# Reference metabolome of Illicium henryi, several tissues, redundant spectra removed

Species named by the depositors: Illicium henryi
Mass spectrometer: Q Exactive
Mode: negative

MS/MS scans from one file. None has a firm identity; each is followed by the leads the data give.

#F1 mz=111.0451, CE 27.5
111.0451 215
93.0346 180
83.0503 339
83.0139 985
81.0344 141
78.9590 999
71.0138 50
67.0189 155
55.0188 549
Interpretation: Mass differences fit H2O to 93.0346, CO to 83.0503, C2H4 to 83.0139, CH2O to 81.0344. Main product ions: 93.0346 C6H5O-, 83.0503 C5H7O-, 83.0139 C4H3O2-, 81.0344 C5H5O-, 67.0189 C4H3O-, 55.0188 C3H3O-. The ion is C6H7O2-. (p = 1.00)

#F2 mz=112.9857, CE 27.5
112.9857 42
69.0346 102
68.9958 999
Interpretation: Mass differences fit CO2 to 68.9958. Likely Trifluoroacetic acid, O=C(O)C(F)(F)F (C2HF3O2, [M-H]-). Likely class: Carboxylic acids and derivatives. (p = 0.82).
Structure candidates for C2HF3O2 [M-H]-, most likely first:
- Trifluoroacetic acid, O=C(O)C(F)(F)F, p=0.82
- none of these, p=0.18

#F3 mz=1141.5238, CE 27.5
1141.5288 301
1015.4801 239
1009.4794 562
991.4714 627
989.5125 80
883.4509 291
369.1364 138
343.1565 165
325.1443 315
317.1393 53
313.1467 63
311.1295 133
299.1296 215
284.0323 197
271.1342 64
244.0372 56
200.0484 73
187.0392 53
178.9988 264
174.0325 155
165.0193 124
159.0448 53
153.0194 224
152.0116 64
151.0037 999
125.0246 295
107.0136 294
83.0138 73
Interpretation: Low-mass fragments fit 125.0246 C6H5O3-, 83.0138 C4H3O2-. No confident formula. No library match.

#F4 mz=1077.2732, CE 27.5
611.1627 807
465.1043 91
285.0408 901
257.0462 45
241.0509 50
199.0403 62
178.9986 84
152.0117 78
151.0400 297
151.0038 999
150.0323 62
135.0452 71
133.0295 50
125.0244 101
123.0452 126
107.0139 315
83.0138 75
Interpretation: Peaks explained: 611.1627 C27H31O16-, 285.0408 C15H9O6-, 151.0400 C8H7O3-. Ion C48H53O28-, likely [M-H]- of C48H54O28; structure open. Likely class: Flavonoids. (p = 0.75)

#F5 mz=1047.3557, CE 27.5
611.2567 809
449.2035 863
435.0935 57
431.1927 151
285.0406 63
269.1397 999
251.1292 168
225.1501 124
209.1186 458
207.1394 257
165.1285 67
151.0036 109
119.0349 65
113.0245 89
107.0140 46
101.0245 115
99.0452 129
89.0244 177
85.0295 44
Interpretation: Low-mass fragments fit 165.1285 C11H17O-, 113.0245 C5H5O3-, 101.0245 C4H5O3-, 99.0452 C5H7O2-, 89.0244 C3H5O3-. Possible markers: 89.0244 (lactate). No confident formula. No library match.

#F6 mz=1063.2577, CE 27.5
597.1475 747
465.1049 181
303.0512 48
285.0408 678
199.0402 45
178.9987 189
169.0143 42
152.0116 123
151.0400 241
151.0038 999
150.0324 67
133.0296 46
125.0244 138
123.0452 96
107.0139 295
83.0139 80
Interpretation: Fragments: 597.1475 C26H29O16-, 465.1049 C21H21O12-, 285.0408 C15H9O6-, 151.0400 C8H7O3-. Tentative composition C47H51O28-. (p = 0.59)

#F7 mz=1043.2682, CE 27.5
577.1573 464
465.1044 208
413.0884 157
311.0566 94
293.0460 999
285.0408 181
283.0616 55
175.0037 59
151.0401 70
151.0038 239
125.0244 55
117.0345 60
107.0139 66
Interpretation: Fragment formulas: 577.1573 C27H29O14-, 465.1044 C21H21O12-, 413.0884 C21H17O9-, 311.0566 C17H11O6-, 293.0460 C17H9O5-, 285.0408 C15H9O6-. Tentative composition C48H51O26-. (p = 0.89)

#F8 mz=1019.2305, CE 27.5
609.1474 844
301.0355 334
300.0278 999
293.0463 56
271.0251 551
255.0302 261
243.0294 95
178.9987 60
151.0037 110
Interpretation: Assigned ions: 609.1474 C27H29O16-, 301.0355 C15H9O7-, 293.0463 C17H9O5-, 243.0294 C13H7O5-. Ion C45H47O27-, likely [M-H]- of C45H48O27; structure open. Likely class: Flavonoids. (p = 0.79)

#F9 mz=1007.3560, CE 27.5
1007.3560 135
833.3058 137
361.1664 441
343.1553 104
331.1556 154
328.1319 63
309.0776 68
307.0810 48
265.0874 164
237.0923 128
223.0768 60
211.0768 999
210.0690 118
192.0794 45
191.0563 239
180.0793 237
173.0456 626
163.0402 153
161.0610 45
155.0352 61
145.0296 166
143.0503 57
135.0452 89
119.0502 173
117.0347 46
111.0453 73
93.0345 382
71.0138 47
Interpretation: Low-mass fragments fit 155.0352 C7H7O4-, 111.0453 C6H7O2-, 93.0345 C6H5O-. Possible markers: 93.0345 (phenolate). No confident formula. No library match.
